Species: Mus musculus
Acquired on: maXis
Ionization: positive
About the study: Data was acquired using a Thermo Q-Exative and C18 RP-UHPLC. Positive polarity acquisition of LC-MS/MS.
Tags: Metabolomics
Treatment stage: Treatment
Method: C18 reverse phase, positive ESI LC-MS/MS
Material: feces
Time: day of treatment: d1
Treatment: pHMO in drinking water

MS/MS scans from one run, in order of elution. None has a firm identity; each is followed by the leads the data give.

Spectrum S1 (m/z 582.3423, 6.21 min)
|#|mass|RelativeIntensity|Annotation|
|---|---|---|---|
|1|146.0603|999|C9H8NO+|
|2|355.2632|474|C24H35O2+|
|3|174.0557|400|C10H8NO2+|
|4|192.0658|363|C10H10NO3+|
|5|356.2650|144||
|6|175.0576|100||
|7|147.0608|88||
|8|193.0700|79||
|9|160.1222|67||
|10|339.2621|67||
|11|496.8034|65||
|12|411.1969|64||
|13|549.3335|55||
|14|199.1473|54|C15H19+|
|15|357.2732|54||
|16|450.1481|52||
|17|245.1537|51|C16H21O2+|
|18|390.3450|50||
Best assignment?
C34H48NO7+; most likely C34H47NO7 as [M+H]+. No structure assigned. Likely class: Steroids and steroid derivatives. A better scan would help confirm this.
Chance of each structure for C34H47NO7 [M+H]+: 15% CC(CCC(=O)O)C1CCC2C3C(O)CC4CC(OC(=O)CC5C(=O)Nc6ccccc65)CCC4(C)C3CC(O)C12C (in silico) | 85% not listed

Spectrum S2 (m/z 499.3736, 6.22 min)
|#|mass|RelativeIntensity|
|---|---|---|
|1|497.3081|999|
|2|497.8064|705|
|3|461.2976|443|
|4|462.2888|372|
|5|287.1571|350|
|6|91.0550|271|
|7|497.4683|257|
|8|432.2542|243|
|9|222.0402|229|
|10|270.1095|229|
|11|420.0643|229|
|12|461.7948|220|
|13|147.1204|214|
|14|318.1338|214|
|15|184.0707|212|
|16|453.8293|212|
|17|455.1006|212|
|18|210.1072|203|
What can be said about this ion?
Small ions: 91.0550 C7H7+. Formula: undetermined. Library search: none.

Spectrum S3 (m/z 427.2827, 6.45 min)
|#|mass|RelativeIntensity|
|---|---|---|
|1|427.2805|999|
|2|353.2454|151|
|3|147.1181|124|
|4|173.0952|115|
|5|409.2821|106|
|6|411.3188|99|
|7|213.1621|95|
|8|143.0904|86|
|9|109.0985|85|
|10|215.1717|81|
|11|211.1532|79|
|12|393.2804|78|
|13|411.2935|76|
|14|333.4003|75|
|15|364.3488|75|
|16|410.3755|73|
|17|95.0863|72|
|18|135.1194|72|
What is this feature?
Ion formula C25H40NaO4+; adduct and structure open. Another ion of the same compound would help confirm this.

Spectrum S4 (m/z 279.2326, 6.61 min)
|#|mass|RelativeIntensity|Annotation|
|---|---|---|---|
|1|95.0848|999|C7H11+|
|2|109.1013|401|C8H13+|
|3|81.0692|353|C6H9+|
|4|107.0860|343|C8H11+|
|5|79.0537|259|C6H7+|
|6|105.0700|247|C8H9+|
|7|131.0859|230|C10H11+|
|8|117.0696|227|C9H9+|
|9|129.0695|215|C10H9+|
|10|93.0702|175|C7H9+|
|11|145.1026|159||
|12|218.1077|158||
|13|91.0547|135|C7H7+|
|14|205.1015|133||
|15|121.1030|124||
|16|179.0836|122||
|17|191.0853|120||
|18|209.1545|109|C13H21O2+|
Identity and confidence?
Probably FA 18:3, C18H30O2, as [M+H]+.

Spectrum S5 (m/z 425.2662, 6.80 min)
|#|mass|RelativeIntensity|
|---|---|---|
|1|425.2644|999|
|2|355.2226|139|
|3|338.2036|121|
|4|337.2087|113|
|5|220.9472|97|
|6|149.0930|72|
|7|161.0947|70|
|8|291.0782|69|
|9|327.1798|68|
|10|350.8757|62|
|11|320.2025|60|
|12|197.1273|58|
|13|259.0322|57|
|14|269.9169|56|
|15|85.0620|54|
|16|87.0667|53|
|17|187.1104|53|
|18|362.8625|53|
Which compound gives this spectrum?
Ion formula probably C25H38NaO4+. A better scan would help confirm this.

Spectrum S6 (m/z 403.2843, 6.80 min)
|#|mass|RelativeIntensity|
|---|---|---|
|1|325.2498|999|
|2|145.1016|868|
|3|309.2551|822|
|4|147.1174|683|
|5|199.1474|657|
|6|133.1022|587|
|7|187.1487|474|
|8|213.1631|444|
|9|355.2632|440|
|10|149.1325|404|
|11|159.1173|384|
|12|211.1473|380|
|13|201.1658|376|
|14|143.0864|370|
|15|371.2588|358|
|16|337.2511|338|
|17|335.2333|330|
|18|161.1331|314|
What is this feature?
Ion formula probably C25H39O4+.

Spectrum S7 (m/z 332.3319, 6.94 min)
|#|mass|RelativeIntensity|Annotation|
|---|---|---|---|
|1|240.2694|999|C16H34N+|
|2|91.0539|790|C7H7+|
|3|332.3305|675|C23H42N+ (precursor)|
|4|241.2746|226||
|5|223.9225|86||
|6|84.9594|77||
|7|260.9075|77||
|8|123.0459|74||
|9|137.0674|73||
|10|270.1360|73||
|11|97.0993|72||
|12|236.8691|72||
|13|185.1334|71||
|14|266.0932|71||
|15|291.8964|71||
|16|292.8940|70||
|17|177.0257|68||
|18|281.1057|66||
Annotation?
[M]+ of C23H42N; a weak lead is Benzyl-dimethyl-tetradecylammonium, CCCCCCCCCCCCCC[N+](C)(C)Cc1ccccc1 or something close to it. Likely class: Benzene and substituted derivatives.
Chance of each structure: 58% Benzyl-dimethyl-tetradecylammonium, CCCCCCCCCCCCCC[N+](C)(C)Cc1ccccc1 as [M]+ | 5% Piptamine(antibiotic), CCCCCCCCCCCCCCCN(C)Cc1ccccc1 as [M+H]+ | 4% N-benzylhexadecan-1-amine, CCCCCCCCCCCCCCCCNCc1ccccc1 as [M+H]+ | 33% not listed

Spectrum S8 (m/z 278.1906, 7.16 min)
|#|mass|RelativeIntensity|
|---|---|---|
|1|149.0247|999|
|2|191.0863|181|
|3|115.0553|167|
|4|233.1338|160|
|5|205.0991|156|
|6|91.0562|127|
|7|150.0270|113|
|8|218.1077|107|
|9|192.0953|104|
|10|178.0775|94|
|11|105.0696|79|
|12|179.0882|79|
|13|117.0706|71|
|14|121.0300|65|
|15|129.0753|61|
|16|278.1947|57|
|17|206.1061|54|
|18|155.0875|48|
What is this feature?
Ion formula C20H24N+; adduct and structure open.
